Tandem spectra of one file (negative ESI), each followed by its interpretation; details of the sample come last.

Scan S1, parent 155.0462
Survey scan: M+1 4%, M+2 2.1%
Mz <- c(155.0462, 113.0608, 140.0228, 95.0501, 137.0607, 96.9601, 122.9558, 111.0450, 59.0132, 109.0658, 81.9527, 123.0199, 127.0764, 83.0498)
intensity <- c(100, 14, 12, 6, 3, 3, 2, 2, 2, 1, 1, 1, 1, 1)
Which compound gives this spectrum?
Ion C6H7N2O3-, likely [M-H]- of C6H8N2O3; structure open. Retention 299 s.

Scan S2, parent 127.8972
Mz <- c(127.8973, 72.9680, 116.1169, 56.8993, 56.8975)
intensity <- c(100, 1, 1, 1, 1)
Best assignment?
Reads as inorganic or metal-containing ion. Confidence 0.65. Retention 351 s.

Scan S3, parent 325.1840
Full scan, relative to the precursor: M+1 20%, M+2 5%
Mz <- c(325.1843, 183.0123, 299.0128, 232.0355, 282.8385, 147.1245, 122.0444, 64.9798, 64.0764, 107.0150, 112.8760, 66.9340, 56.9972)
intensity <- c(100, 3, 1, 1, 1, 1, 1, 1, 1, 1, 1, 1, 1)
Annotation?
By mass alone: 147.1245 C5H15N4O-. Ranked ion formulas (unconfirmed): C18H29O3S- 0.22. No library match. Retention 395 s.

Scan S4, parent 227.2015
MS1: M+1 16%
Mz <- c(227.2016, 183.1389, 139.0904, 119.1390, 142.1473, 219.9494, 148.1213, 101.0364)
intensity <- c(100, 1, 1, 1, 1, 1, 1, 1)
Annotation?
Ion C14H27O2-, likely [M-H]- of C14H28O2; structure open. Retention 423 s.

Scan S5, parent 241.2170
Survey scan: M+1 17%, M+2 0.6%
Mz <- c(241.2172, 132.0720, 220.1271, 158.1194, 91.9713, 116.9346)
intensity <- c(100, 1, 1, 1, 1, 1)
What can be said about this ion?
Ion formula probably C15H29O2-. Retention 425 s.

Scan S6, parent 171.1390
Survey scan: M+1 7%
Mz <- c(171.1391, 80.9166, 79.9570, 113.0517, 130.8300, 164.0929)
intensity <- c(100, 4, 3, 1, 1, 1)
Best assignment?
Composition C10H19O2-; not identified further. Retention 432 s.

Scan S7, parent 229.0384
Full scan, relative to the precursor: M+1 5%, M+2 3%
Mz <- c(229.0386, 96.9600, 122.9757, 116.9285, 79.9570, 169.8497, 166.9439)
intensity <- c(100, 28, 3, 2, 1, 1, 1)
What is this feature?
[M-H]- of C6H14O7S; a weak lead is 2-[2-(2-hydroxyethoxy)ethoxy]ethyl hydrogen sulfate, O=S(=O)(O)OCCOCCOCCO or something close to it. Likely class: Organic sulfuric acids and derivatives. Confidence 0.51. Retention 440 s.
Structure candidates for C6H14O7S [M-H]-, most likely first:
  43% 2-[2-(2-hydroxyethoxy)ethoxy]ethyl hydrogen sulfate, O=S(=O)(O)OCCOCCOCCO
  57% other

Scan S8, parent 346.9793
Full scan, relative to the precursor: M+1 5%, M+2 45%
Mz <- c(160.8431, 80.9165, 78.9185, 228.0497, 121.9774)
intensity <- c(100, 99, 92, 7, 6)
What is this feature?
Reads as inorganic or metal-containing ion. Confidence 0.65. Retention 455 s.

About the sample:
Species: Mus musculus
Instrument: Thermo Exactive Plus Orbitrap
Study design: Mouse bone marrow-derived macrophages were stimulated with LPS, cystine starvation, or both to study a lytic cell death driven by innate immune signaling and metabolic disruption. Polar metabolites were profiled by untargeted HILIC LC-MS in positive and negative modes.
Preparation in this study: BMDMs stimulated 9 h, harvested in cold saline; three-phase chloroform/methanol/water extraction, aqueous phase dried; HILIC amide column, Q Exactive Orbitrap, positive and negative mode, data-dependent MS2.
Method: HILIC, negative mode
Genotype: wild type
Treatment: cystine starvation plus LPS
Material: bone marrow-derived macrophages
Time: 9 h
Study: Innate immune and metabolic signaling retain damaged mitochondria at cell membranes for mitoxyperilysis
